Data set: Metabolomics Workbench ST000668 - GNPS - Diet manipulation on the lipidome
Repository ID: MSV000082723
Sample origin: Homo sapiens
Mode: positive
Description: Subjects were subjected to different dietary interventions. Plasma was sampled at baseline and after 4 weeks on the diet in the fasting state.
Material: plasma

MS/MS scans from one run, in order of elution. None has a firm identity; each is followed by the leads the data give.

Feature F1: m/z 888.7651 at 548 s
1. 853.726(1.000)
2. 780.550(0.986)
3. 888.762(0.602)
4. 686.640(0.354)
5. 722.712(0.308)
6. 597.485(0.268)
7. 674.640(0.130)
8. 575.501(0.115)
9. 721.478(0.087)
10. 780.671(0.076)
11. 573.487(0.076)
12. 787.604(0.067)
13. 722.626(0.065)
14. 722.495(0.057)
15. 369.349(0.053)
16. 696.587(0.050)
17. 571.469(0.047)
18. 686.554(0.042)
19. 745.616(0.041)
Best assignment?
Ion C55H102NO7+, likely [M+NH4]+ of C55H98O7; structure open. Likely class: Glycerolipids. A better scan would help confirm this. Confidence 0.92.
Annotated peaks: m/z 571.469 C37H63O4+ | m/z 573.487 C37H65O4+ | m/z 575.501 C37H67O4+ | m/z 722.626 C44H84NO6+ | m/z 780.671 C47H90NO7+ | m/z 853.726 C55H97O6+ | m/z 888.762 C55H102NO7+ precursor

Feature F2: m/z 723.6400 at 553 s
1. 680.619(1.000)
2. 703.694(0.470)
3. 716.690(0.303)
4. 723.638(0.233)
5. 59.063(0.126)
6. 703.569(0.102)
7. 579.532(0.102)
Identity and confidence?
Tentative composition C47H83N2O3+. This ion alone may not settle the call.

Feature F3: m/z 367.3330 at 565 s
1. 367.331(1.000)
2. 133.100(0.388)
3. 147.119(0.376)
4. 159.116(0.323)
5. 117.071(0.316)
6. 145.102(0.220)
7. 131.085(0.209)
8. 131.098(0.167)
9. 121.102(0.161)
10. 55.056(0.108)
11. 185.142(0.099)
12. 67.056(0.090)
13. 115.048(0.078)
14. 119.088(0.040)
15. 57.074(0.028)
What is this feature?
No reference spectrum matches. No confident formula. Fragments with one fitting formula: 159.116 C12H15+, 145.102 C11H13+, 133.100 C10H13+, 117.071 C9H9+.
